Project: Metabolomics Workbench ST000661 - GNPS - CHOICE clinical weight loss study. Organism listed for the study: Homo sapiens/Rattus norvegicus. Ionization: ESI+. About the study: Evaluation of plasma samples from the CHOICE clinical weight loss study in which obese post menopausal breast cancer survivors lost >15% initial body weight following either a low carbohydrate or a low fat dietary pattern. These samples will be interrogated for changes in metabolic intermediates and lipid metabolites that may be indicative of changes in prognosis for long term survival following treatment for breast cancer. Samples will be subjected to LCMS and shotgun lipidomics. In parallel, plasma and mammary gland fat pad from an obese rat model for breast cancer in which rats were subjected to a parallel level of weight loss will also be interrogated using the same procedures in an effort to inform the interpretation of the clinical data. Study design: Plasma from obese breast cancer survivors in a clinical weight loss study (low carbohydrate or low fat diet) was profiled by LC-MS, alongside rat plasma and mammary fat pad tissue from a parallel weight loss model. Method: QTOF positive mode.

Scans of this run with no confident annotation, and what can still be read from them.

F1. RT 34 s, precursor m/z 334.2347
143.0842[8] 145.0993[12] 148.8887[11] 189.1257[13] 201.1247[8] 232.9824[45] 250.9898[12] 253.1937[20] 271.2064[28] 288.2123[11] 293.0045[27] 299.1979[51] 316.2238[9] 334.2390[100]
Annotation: Losses from the precursor: H2O to 316.2238, H2O + NH3 to 299.1979.

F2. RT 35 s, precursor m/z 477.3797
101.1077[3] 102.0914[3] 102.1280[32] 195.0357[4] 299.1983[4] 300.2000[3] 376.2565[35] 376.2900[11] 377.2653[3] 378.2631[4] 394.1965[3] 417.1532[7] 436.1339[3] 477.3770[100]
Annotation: Low-mass fragments fit 102.1280 C6H16N+, 101.1077 C5H13N2+.

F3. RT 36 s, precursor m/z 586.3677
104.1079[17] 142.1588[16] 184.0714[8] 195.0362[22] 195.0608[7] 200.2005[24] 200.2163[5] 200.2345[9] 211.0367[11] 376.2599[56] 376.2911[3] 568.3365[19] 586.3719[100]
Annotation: Low-mass fragments fit 142.1588 C9H20N+, 104.1079 C5H14NO+. Commonly read as 104.1079 (choline), though other structures fit.

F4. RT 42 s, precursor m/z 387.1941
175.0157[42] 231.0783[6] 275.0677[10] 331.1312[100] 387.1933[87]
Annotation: Ranked ion formulas (unconfirmed): C19H32O6P+, score 0.37. Losses from the precursor: C4H8 to 331.1312.

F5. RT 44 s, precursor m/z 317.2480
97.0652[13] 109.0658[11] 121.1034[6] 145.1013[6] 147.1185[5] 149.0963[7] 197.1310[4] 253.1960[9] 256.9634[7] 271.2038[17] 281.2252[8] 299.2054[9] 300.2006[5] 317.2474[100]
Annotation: Likely formula C21H32O2 ([M+H]+, ion C21H33O2+).

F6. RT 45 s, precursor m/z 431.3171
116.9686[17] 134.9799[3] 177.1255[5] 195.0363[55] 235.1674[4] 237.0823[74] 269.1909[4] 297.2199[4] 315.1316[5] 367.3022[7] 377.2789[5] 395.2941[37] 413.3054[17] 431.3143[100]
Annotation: Ion formula probably C27H43O4+.

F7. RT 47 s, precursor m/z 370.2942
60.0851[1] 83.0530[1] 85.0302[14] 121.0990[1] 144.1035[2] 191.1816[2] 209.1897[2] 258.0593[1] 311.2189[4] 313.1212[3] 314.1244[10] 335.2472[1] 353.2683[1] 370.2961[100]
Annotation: Ion formula probably C21H40NO4+. A better scan would help confirm this.

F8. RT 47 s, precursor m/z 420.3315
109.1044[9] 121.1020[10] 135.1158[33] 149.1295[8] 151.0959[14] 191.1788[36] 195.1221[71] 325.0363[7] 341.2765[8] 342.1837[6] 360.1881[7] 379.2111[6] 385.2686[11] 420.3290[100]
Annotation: Ranked ion formulas (unconfirmed): C22H46NO6+, score 0.86. Assuming C22H46NO6+: peaks explained: 195.1221 C8H19O5+, 191.1788 C14H23+, 151.0959 C6H15O4+, 135.1158 C10H15+, 121.1020 C9H13+.
